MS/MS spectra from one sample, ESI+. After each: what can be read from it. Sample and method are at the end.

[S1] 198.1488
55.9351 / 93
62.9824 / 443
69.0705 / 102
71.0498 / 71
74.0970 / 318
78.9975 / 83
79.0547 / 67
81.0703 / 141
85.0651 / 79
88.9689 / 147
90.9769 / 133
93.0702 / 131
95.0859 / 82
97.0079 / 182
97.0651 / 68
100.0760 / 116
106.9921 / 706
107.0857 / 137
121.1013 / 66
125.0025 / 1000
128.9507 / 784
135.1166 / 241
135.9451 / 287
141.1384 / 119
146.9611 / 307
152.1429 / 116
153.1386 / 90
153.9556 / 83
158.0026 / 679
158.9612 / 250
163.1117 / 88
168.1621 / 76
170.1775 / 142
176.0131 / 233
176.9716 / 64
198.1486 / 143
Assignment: Tentative composition C11H20NO2+. This scan alone may not settle the call. Much of the strong signal is not assigned to this ion. tR 3.2 min.

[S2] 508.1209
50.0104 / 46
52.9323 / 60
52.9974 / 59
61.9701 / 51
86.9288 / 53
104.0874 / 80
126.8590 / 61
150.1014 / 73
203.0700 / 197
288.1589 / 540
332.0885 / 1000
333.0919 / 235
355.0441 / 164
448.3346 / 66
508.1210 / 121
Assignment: [M+Na]+ of C24H23NO10; a weak lead is O=C(CCc1nc(-c2ccc(O)cc2)c(-c2ccccc2)o1)OC1OC(C(=O)O)C(O)C(O)C1O or something close to it. This ion alone may not settle the call. tR 3.3 min.
Assigned peaks: 203.0700 = C12H11O3+ | 332.0885 = C18H15NNaO4+ | 355.0441 = C18H11O8+ | 508.1210 = C24H23NNaO10+ precursor

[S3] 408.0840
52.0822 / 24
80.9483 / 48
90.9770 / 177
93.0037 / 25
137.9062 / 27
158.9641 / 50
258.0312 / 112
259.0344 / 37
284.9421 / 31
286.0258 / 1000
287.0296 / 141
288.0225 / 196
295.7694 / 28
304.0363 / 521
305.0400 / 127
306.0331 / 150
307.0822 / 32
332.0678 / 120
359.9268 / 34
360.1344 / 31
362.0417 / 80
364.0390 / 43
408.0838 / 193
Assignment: Likely formula C19H18ClNO7 ([M+H]+, ion C19H19ClNO7+). tR 3.3 min.

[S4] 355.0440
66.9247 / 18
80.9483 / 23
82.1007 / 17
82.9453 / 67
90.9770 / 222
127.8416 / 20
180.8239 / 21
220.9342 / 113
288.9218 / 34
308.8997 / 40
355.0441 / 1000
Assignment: Reads as inorganic or metal-containing ion. tR 3.4 min.

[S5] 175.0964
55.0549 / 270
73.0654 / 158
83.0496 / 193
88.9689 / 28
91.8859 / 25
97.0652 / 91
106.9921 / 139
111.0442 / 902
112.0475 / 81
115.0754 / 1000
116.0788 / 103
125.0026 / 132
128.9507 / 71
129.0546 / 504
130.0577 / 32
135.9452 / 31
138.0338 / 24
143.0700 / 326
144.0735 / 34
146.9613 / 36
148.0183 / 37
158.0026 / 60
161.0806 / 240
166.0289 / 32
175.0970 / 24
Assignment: [M+H]+ of C8H14O4, probably Dimethyl adipate, COC(=O)CCCCC(=O)OC. Likely class: Fatty Acyls. tR 3.2 min.
Assigned peaks: 55.0549 = C4H7+ | 73.0654 = C4H9O+ | 83.0496 = C5H7O+ (C3H8O3 lost) | 97.0652 = C6H9O+ (C2H6O3 lost) | 111.0442 = C6H7O2+ (C2H8O2 lost) | 115.0754 = C6H11O2+ from *CCCCC(=O)OC | 129.0546 = C6H9O3+ (C2H6O lost) | 143.0700 = C7H11O3+ (CH4O lost) | 161.0806 = C7H13O4+ (CH2 lost) | 175.0970 = C8H15O4+ precursor
Chance of each structure for C8H14O4 [M+H]+: Dimethyl adipate, COC(=O)CCCCC(=O)OC 0.77 | none of these 0.23

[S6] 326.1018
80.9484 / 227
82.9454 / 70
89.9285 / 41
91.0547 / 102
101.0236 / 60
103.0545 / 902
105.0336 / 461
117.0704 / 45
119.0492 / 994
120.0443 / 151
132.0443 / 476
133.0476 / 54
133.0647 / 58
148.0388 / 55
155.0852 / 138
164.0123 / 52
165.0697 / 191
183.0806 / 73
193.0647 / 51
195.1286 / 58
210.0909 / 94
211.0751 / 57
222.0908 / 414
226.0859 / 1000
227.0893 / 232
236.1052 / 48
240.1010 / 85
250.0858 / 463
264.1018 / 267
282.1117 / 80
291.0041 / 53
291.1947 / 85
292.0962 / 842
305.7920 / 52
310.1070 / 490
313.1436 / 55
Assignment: Tentative composition C18H16NO5+. tR 3.3 min.
Assigned peaks: 91.0547 = C7H7+ | 101.0236 = C4H5O3+ | 103.0545 = C8H7+ | 105.0336 = C7H5O+ | 117.0704 = C9H9+ | 119.0492 = C8H7O+ | 120.0443 = C7H6NO+ | 132.0443 = C8H6NO+ | 133.0647 = C9H9O+ | 148.0388 = C8H6NO2+ | 155.0852 = C12H11+ | 165.0697 = C13H9+ | 183.0806 = C13H11O+ | 193.0647 = C14H9O+ | 210.0909 = C14H12NO+ | 211.0751 = C14H11O2+ | 222.0908 = C15H12NO+ | 226.0859 = C14H12NO2+ | 250.0858 = C16H12NO2+ (C2H4O3 lost) | 264.1018 = C17H14NO2+ (CH2O3 lost) | 282.1117 = C17H16NO3+ (CO2 lost)
Chance of each structure for C18H15NO5 [M+H]+: O=C(O)Cc1ccc(NC(=O)C2Cc3ccccc3C(=O)O2)cc1 0.07 | CC1(C(=O)Nc2ccccc2C(=O)O)Cc2ccccc2C(=O)O1 0.03 | none of these 0.90

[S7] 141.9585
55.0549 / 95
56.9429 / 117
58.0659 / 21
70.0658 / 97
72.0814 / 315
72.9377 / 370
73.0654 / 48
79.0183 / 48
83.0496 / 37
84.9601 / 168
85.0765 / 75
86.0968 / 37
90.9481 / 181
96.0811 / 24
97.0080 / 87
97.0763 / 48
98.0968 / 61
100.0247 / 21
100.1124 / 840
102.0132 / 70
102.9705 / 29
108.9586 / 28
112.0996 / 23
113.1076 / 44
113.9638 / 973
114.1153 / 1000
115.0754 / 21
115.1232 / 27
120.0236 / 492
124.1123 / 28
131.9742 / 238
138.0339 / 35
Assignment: Probably not a sample metabolite as such: iron adduct ion, FeC3H4NO2+. tR 3.2 min.

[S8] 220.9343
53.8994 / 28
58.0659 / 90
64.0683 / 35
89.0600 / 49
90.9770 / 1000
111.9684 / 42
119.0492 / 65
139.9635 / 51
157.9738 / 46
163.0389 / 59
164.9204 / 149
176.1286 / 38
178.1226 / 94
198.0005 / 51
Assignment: Reads as inorganic or metal-containing ion. tR 3.3 min.

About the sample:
Organism: Homo sapiens
Acquired on: Q Exactive
Material: blood plasma
Study: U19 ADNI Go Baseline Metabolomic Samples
